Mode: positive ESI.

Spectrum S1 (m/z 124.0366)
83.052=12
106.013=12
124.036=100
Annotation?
Best ion formula, uncertain: C4H7NNaO2+. A better scan would help confirm this. Retention 7.9 min.

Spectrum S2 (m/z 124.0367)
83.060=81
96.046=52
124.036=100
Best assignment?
Best ion formula, uncertain: C4H7NNaO2+. A better scan would help confirm this. Retention 7.9 min.

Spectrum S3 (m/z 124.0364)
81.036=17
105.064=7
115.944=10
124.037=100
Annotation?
Best ion formula, uncertain: C4H7NNaO2+. A better scan would help confirm this. Retention 7.9 min.

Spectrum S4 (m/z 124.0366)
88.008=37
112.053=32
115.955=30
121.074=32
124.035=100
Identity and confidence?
Best ion formula, uncertain: C4H7NNaO2+. A better scan would help confirm this. Retention 7.9 min.

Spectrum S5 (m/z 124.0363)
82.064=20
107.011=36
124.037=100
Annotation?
Best ion formula, uncertain: C4H7NNaO2+. A better scan would help confirm this. Retention 7.9 min.

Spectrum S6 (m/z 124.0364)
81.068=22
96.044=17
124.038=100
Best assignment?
Best ion formula, uncertain: C4H7NNaO2+. A better scan would help confirm this. Retention 7.9 min.

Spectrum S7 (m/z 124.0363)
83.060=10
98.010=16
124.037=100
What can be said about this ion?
Best ion formula, uncertain: C4H7NNaO2+. A better scan would help confirm this. Retention 8.0 min.

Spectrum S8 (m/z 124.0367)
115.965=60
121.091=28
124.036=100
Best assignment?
Best ion formula, uncertain: C4H7NNaO2+. A better scan would help confirm this. Retention 8.0 min.

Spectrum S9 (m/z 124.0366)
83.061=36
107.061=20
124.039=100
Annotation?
Best ion formula, uncertain: C4H7NNaO2+. A better scan would help confirm this. Retention 8.0 min.

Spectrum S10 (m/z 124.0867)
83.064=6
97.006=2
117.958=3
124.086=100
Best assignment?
Best ion formula, uncertain: C6H10N3+. Retention 8.2 min.

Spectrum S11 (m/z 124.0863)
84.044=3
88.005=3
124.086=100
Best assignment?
The ion is C6H10N3+. A better scan would help confirm this. Retention 8.4 min.

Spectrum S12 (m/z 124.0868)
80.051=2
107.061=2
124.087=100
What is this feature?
The ion is C6H10N3+. A better scan would help confirm this. Retention 8.4 min.

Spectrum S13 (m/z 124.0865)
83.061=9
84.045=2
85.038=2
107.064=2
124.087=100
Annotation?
The ion is C6H10N3+. A better scan would help confirm this. Retention 8.5 min.

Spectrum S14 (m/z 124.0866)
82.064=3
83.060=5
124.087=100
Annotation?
The ion is C6H10N3+. A better scan would help confirm this. Retention 8.6 min.
Peaks: m/z 82.064 C5H8N+ (CH2N2 lost) | m/z 83.060 C4H7N2+ (C2H3N lost) | m/z 124.087 C6H10N3+ (precursor)

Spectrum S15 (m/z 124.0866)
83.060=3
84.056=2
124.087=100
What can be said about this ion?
The ion is C6H10N3+. A better scan would help confirm this. Retention 8.7 min.
Peaks: m/z 83.060 C4H7N2+ (C2H3N lost) | m/z 84.056 C3H6N3+ (C3H4 lost) | m/z 124.087 C6H10N3+ (precursor)

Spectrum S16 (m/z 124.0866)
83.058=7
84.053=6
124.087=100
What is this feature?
The ion is C6H10N3+. A better scan would help confirm this. Retention 9.0 min.

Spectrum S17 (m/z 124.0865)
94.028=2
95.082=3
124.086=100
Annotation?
Best ion formula, uncertain: C6H10N3+. A better scan would help confirm this. Retention 9.4 min.

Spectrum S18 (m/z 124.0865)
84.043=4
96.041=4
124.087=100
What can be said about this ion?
The ion is C6H10N3+. A better scan would help confirm this. Retention 9.5 min.

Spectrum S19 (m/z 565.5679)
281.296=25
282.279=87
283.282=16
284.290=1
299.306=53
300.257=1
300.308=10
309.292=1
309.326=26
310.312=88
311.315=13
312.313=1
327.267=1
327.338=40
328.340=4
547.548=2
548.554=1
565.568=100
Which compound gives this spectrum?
Best ion formula, uncertain: C36H73N2O2+. This spectrum alone may not be enough to confirm it. Retention 9.6 min.
Peaks: m/z 281.296 C18H37N2+ | m/z 282.279 C18H36NO+ | m/z 299.306 C18H39N2O+ | m/z 309.326 C20H41N2+ | m/z 565.568 C36H73N2O2+ (precursor)
Ranked candidates for C36H72N2O2 [M+H]+: N-[2-(hexadecanoylamino)ethyl]octadecanamide, CCCCCCCCCCCCCCCCCC(=O)NCCNC(=O)CCCCCCCCCCCCCCC, p=11% | CCCCCCCCCCCCCCCC(=O)NCCN(CC)C(=O)CCCCCCCCCCCCCCC (in silico), p=5% | none of these, p=84%
